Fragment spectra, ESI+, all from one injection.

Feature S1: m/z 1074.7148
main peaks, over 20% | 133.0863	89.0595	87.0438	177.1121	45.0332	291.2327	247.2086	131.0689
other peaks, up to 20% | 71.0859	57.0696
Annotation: Low-mass fragments fit 133.0863 C6H13O3+, 89.0595 C4H9O2+, 87.0438 C4H7O2+, 71.0859 C5H11+, 45.0332 C2H5O+. Commonly read as 133.0863 (polyethylene glycol unit), 89.0595 (polyethylene glycol unit), though other structures fit. No confident formula. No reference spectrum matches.

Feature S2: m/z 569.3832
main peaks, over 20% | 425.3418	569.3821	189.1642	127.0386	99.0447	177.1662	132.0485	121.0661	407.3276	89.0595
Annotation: Tentative composition C35H53O6+.

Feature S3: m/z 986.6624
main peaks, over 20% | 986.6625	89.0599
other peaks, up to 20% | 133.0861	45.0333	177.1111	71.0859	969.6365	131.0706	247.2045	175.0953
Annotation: Neutral losses: NH3 to 969.6365. Main product ions: 133.0861 C6H13O3+, 89.0599 C4H9O2+. Tentatively CCCCCCCCCc1ccc(OCCOCCOCCOCCOCCOCCOCCOCCOCCOCCOCCOCCOCCOCCOCCOCCOCCO)cc1 or a related isomer (C49H92O18, [M+NH4]+).
Ranked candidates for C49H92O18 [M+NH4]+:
  CCCCCCCCCc1ccc(OCCOCCOCCOCCOCCOCCOCCOCCOCCOCCOCCOCCOCCOCCOCCOCCOCCO)cc1 0.37
  CCCCCCC(C)(C)c1ccc(OCCOCCOCCOCCOCCOCCOCCOCCOCCOCCOCCOCCOCCOCCOCCOCCOCCO)cc1 0.08
  CCCCCC(C)(CC)c1ccc(OCCOCCOCCOCCOCCOCCOCCOCCOCCOCCOCCOCCOCCOCCOCCOCCOCCO)cc1 0.07
  none of these 0.48

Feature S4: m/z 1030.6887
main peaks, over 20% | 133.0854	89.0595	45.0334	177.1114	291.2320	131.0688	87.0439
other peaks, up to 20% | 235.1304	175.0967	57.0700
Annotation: Low-mass fragments fit 133.0854 C6H13O3+, 89.0595 C4H9O2+, 87.0439 C4H7O2+, 57.0700 C4H9+, 45.0334 C2H5O+. Commonly read as 133.0854 (polyethylene glycol unit), 89.0595 (polyethylene glycol unit), though other structures fit. No confident formula. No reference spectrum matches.

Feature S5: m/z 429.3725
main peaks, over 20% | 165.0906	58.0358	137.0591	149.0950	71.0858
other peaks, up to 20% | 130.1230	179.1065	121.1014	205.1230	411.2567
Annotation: Tentative composition C29H49O2+.

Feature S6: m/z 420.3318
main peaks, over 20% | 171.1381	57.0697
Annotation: Peaks explained: 171.1381 C10H19O2+, 57.0697 C4H9+. [M+NH4]+ of C22H42O6, probably Triethylene glycol bis(2-ethylhexanoate), CCCCC(CC)C(=O)OCCOCCOCCOC(=O)C(CC)CCCC.
Ranked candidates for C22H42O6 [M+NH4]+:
  Triethylene glycol bis(2-ethylhexanoate), CCCCC(CC)C(=O)OCCOCCOCCOC(=O)C(CC)CCCC 0.86
  none of these 0.14

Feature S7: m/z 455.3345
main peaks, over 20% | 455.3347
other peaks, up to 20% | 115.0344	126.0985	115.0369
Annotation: The ion is C24H48NaO6+. Another ion of the same compound would help confirm this.

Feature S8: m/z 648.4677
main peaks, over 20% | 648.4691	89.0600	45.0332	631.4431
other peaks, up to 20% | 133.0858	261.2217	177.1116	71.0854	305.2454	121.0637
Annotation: Low-mass fragments fit 133.0858 C6H13O3+, 89.0600 C4H9O2+, 71.0854 C5H11+, 45.0332 C2H5O+. Commonly read as 133.0858 (polyethylene glycol unit), 89.0600 (polyethylene glycol unit), though other structures fit. No confident formula. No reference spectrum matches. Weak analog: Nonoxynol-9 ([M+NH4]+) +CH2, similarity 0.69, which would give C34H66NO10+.

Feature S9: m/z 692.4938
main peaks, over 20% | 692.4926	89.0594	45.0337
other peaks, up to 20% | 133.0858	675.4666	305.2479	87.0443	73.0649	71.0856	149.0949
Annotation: Neutral losses: NH3 to 675.4666. Ion C36H70NO11+, likely [M+NH4]+ of C36H66O11; structure open.
Ranked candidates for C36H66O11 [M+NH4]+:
  CCCCCCCCCCc1ccc(OCCOCCOCCOCCOCCOCCOCCOCCOCCOCCO)cc1 (in silico) 0.14
  CCCCCc1ccc(OCCOCCOCCOCCOCCOCCOCCOCCOCCOCCO)c(CCCCC)c1 0.13
  CCCCCCCCCCc1ccccc1OCCOCCOCCOCCOCCOCCOCCOCCOCCOCCO 0.05
  none of these 0.68

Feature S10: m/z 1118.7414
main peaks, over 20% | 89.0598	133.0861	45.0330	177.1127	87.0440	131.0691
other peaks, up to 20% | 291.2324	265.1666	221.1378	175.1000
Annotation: Low-mass fragments fit 133.0861 C6H13O3+, 89.0598 C4H9O2+, 87.0440 C4H7O2+. Commonly read as 133.0861 (polyethylene glycol unit), 89.0598 (polyethylene glycol unit), though other structures fit. No confident formula. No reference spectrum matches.

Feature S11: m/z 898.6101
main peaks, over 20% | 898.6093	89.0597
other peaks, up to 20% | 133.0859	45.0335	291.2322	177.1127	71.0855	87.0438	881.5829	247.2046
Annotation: Neutral losses: NH3 to 881.5829. Tentatively CCCCCCCCCc1ccc(OCCOCCOCCOCCOCCOCCOCCOCCOCCOCCOCCOCCOCCOCCOCCO)cc1 or a related isomer (C45H84O16, [M+NH4]+).
Ranked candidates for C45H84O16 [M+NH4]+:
  CCCCCCCCCc1ccc(OCCOCCOCCOCCOCCOCCOCCOCCOCCOCCOCCOCCOCCOCCOCCO)cc1 0.39
  CCC(C)CCC(CC)c1ccc(OCCOCCOCCOCCOCCOCCOCCOCCOCCOCCOCCOCCOCCOCCOCCO)cc1 0.04
  none of these 0.57

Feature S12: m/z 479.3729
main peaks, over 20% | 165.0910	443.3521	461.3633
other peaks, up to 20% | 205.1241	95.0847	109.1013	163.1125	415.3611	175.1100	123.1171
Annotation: Neutral losses: H2O to 461.3633, 2 H2O to 443.3521. Tentatively CCC(O)C(O)CCC(C)(O)CCCC(C)CCCC1(C)CCc2c(C)c(O)c(C)c(C)c2O1 or a related isomer (C29H50O5, [M+H]+). Likely class: Prenol lipids.
Ranked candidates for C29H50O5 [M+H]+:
  Cc1c(C)c2c(c(C)c1O)CCC(C)(CCCC(C)CCCC(C)(O)CCC(O)C(C)(C)O)O2 0.30
  CCC(O)C(O)CCC(C)(O)CCCC(C)CCCC1(C)CCc2c(C)c(O)c(C)c(C)c2O1 0.12
  Cc1c(C)c2c(c(C)c1O)CCC(C)(CCCC(CO)CCCC(CO)CCCC(C)CO)O2 0.11
  CC1=C(C)C(=O)C(CCC(C)(O)CCCC(C)CCCC(C)(O)CCC(O)C(C)C)=C(C)C1=O 0.09
  CC1=C(CCC(C)(O)CCCC(C)CCCC(C)CCCC(C)C)C(=O)C(CO)=C(CO)C1=O 0.04
  none of these 0.34

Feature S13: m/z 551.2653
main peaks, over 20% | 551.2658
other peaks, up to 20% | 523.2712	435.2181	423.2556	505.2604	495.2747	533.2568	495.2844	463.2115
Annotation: Neutral losses: CO to 523.2712, CH2O2 to 505.2604. Fragment formulas: 523.2712 C32H35N4O3+, 505.2604 C32H33N4O2+, 435.2181 C28H27N4O+. Tentative composition C33H35N4O4+.

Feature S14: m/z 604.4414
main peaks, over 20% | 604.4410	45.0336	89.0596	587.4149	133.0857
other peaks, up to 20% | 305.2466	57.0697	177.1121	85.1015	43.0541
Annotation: Neutral losses: NH3 to 587.4149. Low-mass fragments fit 133.0857 C6H13O3+, 89.0596 C4H9O2+, 85.1015 C6H13+, 57.0697 C4H9+, 45.0336 C2H5O+. Commonly read as 133.0857 (polyethylene glycol unit), 89.0596 (polyethylene glycol unit), though other structures fit. Tentative formulas, best first: C32H62NO9+ (score 0.89, explains 79%). The first would be C32H58O9 as [M+NH4]+. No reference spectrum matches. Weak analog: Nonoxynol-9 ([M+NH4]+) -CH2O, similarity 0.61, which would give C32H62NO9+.

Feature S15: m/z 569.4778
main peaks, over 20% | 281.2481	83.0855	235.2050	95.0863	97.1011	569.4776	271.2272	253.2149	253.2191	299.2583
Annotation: Low-mass fragments fit 97.1011 C7H13+, 83.0855 C6H11+. No confident formula. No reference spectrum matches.

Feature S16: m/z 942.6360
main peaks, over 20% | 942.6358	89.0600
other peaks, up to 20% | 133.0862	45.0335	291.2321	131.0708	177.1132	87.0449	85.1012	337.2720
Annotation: Tentatively CCCCCCCCCc1ccc(OCCOCCOCCOCCOCCOCCOCCOCCOCCOCCOCCOCCOCCOCCOCCOCCO)cc1 or a related isomer (C47H88O17, [M+NH4]+).
Ranked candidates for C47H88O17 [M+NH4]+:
  CCCCCCCCCc1ccc(OCCOCCOCCOCCOCCOCCOCCOCCOCCOCCOCCOCCOCCOCCOCCOCCO)cc1 0.37
  CCCCCCC(C)(C)c1ccc(OCCOCCOCCOCCOCCOCCOCCOCCOCCOCCOCCOCCOCCOCCOCCOCCO)cc1 0.07
  CCCCCC(C)(CC)c1ccc(OCCOCCOCCOCCOCCOCCOCCOCCOCCOCCOCCOCCOCCOCCOCCOCCO)cc1 0.06
  CCCC(C)(CC(C)C)c1ccc(OCCOCCOCCOCCOCCOCCOCCOCCOCCOCCOCCOCCOCCOCCOCCOCCO)cc1 0.06
  none of these 0.44

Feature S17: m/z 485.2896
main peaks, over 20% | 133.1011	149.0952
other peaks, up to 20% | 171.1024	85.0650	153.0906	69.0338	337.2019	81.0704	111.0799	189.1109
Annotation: Peaks explained: 171.1024 C9H15O3+, 153.0906 C9H13O2+, 149.0952 C10H13O+, 133.1011 C10H13+, 85.0650 C5H9O+, 69.0338 C4H5O+. [M+H]+ of C29H40O6; best candidate, uncertain: CCCc1ccc(C2OC(C(O)CO)C3OC(c4ccc(CCC)cc4)OC(CCC)C3O2)cc1.
Ranked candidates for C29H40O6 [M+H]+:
  CCCc1ccc(C2OC(C(O)CO)C3OC(c4ccc(CCC)cc4)OC(CCC)C3O2)cc1 0.69
  none of these 0.31

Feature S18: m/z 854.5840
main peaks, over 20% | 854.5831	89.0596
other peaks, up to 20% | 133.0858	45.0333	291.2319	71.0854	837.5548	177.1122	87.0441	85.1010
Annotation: Assigned ions: 133.0858 C6H13O3+, 89.0596 C4H9O2+. Tentatively CCCCCCCCCc1ccc(OCCOCCOCCOCCOCCOCCOCCOCCOCCOCCOCCOCCOCCOCCO)cc1 or a related isomer (C43H80O15, [M+NH4]+).
Ranked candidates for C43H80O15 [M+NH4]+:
  CCCCCCCCCc1ccc(OCCOCCOCCOCCOCCOCCOCCOCCOCCOCCOCCOCCOCCOCCO)cc1 0.33
  CCC(C)CCC(CC)c1ccc(OCCOCCOCCOCCOCCOCCOCCOCCOCCOCCOCCOCCOCCOCCO)cc1 0.06
  CCCCCCC(C)(C)c1ccc(OCCOCCOCCOCCOCCOCCOCCOCCOCCOCCOCCOCCOCCOCCO)cc1 0.04
  none of these 0.57

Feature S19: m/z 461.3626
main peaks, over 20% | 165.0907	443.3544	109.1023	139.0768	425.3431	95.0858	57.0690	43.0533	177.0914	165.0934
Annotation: Main product ions: 165.0907 C10H13O2+, 95.0858 C7H11+, 57.0690 C4H9+. The ion is C29H49O4+.

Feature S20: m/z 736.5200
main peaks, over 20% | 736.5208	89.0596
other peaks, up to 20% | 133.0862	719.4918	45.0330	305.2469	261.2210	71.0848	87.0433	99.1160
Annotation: Neutral losses: NH3 to 719.4918. Ion C38H74NO12+, likely [M+NH4]+ of C38H70O12; structure open. Likely class: Phenol ethers.
Ranked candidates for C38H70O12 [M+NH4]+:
  CCCCCCCCCCc1ccc(OCCOCCOCCOCCOCCOCCOCCOCCOCCOCCOCCO)cc1 (in silico) 0.16
  none of these 0.84
